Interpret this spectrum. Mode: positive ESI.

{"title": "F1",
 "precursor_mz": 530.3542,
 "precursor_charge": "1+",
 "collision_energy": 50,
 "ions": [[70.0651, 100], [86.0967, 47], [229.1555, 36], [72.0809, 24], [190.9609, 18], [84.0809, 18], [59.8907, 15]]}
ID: Best ion formula, uncertain: C25H48N5O7+. This spectrum alone may not be enough to confirm it. Estimated probability 0.53. It comes off at 271 s.
Peak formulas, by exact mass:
  m/z 70.0651 C4H8N+
  m/z 72.0809 C4H10N+
  m/z 84.0809 C5H10N+
  m/z 86.0967 C5H12N+

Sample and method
Mass spectrometer: Thermo Orbitrap Exploris 240
Run type: pooled QC
This injection: material: Bacterial cells
Project: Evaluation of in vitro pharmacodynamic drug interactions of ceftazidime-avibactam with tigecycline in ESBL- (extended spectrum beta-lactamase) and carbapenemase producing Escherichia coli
